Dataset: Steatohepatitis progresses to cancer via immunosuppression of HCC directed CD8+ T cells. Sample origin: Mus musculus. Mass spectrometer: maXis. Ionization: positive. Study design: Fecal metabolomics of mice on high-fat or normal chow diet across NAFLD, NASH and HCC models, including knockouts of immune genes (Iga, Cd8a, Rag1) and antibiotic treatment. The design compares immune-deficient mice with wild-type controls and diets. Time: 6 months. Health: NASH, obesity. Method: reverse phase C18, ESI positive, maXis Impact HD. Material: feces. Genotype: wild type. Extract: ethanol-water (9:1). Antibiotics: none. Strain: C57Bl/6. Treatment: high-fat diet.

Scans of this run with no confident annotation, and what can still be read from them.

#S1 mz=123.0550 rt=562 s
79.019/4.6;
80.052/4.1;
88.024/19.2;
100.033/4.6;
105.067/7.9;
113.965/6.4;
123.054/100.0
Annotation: Tentative composition C6H7N2O+. This spectrum alone may not be enough to confirm it.

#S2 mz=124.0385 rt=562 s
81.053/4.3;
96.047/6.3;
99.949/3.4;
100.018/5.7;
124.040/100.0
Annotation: Tentative composition C6H6NO2+.

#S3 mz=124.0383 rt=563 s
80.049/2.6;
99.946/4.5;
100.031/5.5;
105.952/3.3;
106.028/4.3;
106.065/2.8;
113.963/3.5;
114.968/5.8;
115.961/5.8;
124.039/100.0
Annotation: Tentative composition C6H6NO2+. A better scan would help confirm this.

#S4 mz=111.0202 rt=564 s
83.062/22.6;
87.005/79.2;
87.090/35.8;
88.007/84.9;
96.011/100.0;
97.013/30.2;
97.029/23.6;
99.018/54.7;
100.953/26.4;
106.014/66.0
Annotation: No formula scored well. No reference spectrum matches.

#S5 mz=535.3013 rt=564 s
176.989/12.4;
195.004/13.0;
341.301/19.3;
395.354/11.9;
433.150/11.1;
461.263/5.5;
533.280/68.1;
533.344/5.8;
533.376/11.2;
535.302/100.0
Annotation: Tentative composition C24H49NaO9P+. A better scan would help confirm this.

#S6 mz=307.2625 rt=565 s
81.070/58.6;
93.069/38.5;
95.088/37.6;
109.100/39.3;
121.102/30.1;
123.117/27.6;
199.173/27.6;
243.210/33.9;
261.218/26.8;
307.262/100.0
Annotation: Ion formula C20H35O2+; adduct and structure open.

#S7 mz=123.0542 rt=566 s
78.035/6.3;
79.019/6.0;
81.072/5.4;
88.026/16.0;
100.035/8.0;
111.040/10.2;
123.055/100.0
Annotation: Tentative composition C6H7N2O+. A better scan would help confirm this.

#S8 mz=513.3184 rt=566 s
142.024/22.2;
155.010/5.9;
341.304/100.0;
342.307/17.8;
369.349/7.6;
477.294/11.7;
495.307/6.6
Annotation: Tentatively the lipid LPG 18:0 (C24H49O9P, [M+H]+).
Annotated peaks: 155.010 C3H8O5P+; 341.304 C21H41O3+ loss of C3H9O6P; 477.294 C24H46O7P+ loss of 2 H2O; 495.307 C24H48O8P+ loss of H2O

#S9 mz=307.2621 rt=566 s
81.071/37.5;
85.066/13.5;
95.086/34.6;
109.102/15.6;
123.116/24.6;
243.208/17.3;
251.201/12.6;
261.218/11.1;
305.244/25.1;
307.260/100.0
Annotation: Tentatively the lipid FA 18:3 ethyl ester (C20H34O2, [M+H]+).
Annotated peaks: 81.071 C6H9+; 95.086 C7H11+; 109.102 C8H13+ loss of C12H22O2; 123.116 C9H15+ loss of C11H20O2; 243.208 C18H27+ loss of C2H8O2; 251.201 C16H27O2+ loss of C4H8; 261.218 C18H29O+ loss of C2H6O; 307.260 C20H35O2+ (precursor)

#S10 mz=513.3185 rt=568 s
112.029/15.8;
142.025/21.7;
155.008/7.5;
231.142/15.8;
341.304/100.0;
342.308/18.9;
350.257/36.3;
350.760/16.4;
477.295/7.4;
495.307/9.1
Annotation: Likely the lipid LPG 18:0 (C24H49O9P, [M+H]+).
Annotated peaks: 155.008 C3H8O5P+; 341.304 C21H41O3+ loss of C3H9O6P; 477.295 C24H46O7P+ loss of 2 H2O; 495.307 C24H48O8P+ loss of H2O

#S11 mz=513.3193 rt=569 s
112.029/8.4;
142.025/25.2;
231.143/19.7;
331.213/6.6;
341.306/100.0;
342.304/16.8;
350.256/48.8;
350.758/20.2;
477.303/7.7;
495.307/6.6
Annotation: Likely the lipid LPG 18:0 (C24H49O9P, [M+H]+).
Annotated peaks: 331.213 C17H31O6+ loss of C7H19O3P; 341.306 C21H41O3+ loss of C3H9O6P; 495.307 C24H48O8P+ loss of H2O

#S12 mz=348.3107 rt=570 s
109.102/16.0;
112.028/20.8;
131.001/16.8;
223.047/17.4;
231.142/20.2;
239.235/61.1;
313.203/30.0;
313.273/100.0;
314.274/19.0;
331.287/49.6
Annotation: Ion formula C19H42NO4+; adduct and structure open.

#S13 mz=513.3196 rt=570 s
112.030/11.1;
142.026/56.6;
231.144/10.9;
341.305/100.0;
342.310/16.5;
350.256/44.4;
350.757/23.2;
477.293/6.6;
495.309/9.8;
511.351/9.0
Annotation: Likely the lipid LPG 18:0 (C24H49O9P, [M+H]+).
Annotated peaks: 341.305 C21H41O3+ loss of C3H9O6P; 477.293 C24H46O7P+ loss of 2 H2O; 495.309 C24H48O8P+ loss of H2O

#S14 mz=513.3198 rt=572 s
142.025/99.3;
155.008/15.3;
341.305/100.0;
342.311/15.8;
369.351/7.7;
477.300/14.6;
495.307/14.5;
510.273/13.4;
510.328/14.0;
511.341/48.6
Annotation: Tentatively the lipid LPG 18:0 (C24H49O9P, [M+H]+).
Annotated peaks: 341.305 C21H41O3+ loss of C3H9O6P; 477.300 C24H46O7P+ loss of 2 H2O; 495.307 C24H48O8P+ loss of H2O

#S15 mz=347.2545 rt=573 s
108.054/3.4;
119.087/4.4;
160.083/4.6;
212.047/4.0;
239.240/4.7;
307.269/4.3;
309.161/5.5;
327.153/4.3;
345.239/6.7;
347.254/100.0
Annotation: Tentative composition C22H35O3+. A better scan would help confirm this.

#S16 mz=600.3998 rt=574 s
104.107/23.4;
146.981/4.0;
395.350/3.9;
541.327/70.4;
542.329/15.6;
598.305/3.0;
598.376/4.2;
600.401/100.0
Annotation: Likely formula C30H60NO7P ([M+Na]+, ion C30H60NNaO7P+). Likely class: Glycerophospholipids.
Annotated peaks: 104.107 C5H14NO+; 146.981 C2H5NaO4P+; 541.327 C27H51NaO7P+ loss of C3H9N; 600.401 C30H60NNaO7P+ (precursor)

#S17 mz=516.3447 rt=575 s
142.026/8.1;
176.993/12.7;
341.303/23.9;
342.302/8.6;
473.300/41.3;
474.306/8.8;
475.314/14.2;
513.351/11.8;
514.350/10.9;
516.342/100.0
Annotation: Tentative composition C25H52NNaO6P+. Another ion of the same compound would help confirm this.
Annotated peaks: 341.303 C21H41O3+ loss of C4H11NNaO3P; 342.302 C20H40NO3+ loss of C5H12NaO3P; 473.300 C23H47NaO6P+ loss of C2H5N; 516.342 C25H52NNaO6P+ (precursor)

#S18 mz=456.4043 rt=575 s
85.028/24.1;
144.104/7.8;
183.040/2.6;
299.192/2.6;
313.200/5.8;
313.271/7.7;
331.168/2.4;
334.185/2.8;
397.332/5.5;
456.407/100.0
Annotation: Tentative composition C27H54NO4+. Likely class: Fatty Acyls.
Annotated peaks: 85.028 C4H5O2+; 313.271 C19H37O3+ loss of C8H17NO; 397.332 C24H45O4+ loss of C3H9N; 456.407 C27H54NO4+ (precursor)

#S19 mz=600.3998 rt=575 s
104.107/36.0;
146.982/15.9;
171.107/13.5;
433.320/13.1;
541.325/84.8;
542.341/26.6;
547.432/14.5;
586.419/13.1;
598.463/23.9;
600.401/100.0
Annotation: Tentative composition C30H60NNaO7P+. A better scan would help confirm this.

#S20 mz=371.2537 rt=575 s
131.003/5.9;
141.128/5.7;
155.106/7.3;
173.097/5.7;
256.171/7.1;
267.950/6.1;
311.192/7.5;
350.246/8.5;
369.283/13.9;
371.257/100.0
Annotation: Small ions: 141.128 C9H17O+. No formula scored well. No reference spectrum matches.

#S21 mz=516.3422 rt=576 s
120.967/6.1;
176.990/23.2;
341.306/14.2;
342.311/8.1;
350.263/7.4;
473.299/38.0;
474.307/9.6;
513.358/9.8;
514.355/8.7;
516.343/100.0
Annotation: Tentatively the lipid LPE O-20:1 (C25H52NO6P, [M+Na]+). Another ion of the same compound would help confirm this.
Annotated peaks: 120.967 C2H2O4P+; 350.263 C19H37NNaO3+ loss of C6H15O3P; 473.299 C23H47NaO6P+ loss of C2H5N; 516.343 C25H52NNaO6P+ (precursor)

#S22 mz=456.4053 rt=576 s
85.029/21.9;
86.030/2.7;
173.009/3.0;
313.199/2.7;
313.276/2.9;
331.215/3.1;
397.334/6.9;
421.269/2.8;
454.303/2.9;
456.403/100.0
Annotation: Tentative composition C27H54NO4+.

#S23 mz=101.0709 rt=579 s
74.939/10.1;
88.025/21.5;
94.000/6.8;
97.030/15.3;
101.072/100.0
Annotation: Tentative composition C4H9N2O+.

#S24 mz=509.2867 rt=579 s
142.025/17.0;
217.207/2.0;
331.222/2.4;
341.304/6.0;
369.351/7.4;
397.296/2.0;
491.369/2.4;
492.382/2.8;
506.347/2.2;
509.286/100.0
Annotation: Tentative composition C29H42NaO6+. Another ion of the same compound would help confirm this.

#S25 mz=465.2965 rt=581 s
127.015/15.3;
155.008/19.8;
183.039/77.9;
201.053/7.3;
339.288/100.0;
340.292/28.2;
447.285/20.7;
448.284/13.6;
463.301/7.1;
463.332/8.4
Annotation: Tentative composition C23H46O7P+. A better scan would help confirm this.

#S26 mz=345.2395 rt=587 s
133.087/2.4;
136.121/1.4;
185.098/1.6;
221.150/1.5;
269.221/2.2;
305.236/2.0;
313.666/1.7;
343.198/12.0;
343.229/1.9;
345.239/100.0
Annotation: Tentative composition C22H33O3+. A better scan would help confirm this.

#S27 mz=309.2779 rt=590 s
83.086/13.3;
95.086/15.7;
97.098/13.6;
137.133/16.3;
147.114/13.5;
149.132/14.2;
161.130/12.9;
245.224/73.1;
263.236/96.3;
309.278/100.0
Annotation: Likely formula C20H36O2 ([M+H]+, ion C20H37O2+).
Annotated peaks: 83.086 C6H11+; 95.086 C7H11+; 137.133 C10H17+ loss of C10H20O2; 149.132 C11H17+ loss of C9H20O2; 245.224 C18H29+ loss of C2H8O2; 263.236 C18H31O+ loss of C2H6O; 309.278 C20H37O2+ (precursor)

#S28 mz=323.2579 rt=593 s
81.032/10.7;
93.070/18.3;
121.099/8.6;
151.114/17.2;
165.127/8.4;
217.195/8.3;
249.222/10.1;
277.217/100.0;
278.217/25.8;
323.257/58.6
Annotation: Tentative composition C20H35O3+.
Annotated peaks: 81.032 C5H5O+; 93.070 C7H9+; 165.127 C11H17O+ loss of C9H18O2; 217.195 C16H25+ loss of C4H10O3; 249.222 C17H29O+ loss of C3H6O2; 277.217 C18H29O2+ loss of C2H6O; 323.257 C20H35O3+ (precursor)

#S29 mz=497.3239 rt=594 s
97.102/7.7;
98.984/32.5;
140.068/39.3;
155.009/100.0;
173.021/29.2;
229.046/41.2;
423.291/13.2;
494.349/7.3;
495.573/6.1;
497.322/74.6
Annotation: Likely the lipid LPG O-18:1 (C24H49O8P, [M+H]+).
Annotated peaks: 97.102 C7H13+; 98.984 H4O4P+; 155.009 C3H8O5P+; 173.021 C3H10O6P+; 229.046 C6H14O7P+; 497.322 C24H50O8P+ (precursor)

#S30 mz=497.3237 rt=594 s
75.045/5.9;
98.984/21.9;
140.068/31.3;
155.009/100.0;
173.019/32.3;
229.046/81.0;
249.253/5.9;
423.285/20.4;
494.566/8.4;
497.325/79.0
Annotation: Likely the lipid LPG O-18:1 (C24H49O8P, [M+H]+).
Annotated peaks: 98.984 H4O4P+; 155.009 C3H8O5P+; 173.019 C3H10O6P+; 229.046 C6H14O7P+; 423.285 C21H44O6P+ loss of C3H6O2; 497.325 C24H50O8P+ (precursor)

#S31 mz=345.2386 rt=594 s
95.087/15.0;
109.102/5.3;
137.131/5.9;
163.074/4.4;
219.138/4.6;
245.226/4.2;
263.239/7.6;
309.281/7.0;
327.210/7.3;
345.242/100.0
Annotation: Tentative composition C22H33O3+. A better scan would help confirm this.

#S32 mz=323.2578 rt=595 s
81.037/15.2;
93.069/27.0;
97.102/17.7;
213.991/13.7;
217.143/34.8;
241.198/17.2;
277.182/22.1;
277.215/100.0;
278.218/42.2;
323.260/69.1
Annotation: Tentative composition C20H35O3+.

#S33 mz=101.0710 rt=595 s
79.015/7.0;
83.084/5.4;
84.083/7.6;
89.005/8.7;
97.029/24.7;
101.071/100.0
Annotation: Tentative composition C4H9N2O+.

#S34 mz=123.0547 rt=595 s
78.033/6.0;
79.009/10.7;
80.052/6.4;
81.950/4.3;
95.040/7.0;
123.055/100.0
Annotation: Tentative composition C6H7N2O+.
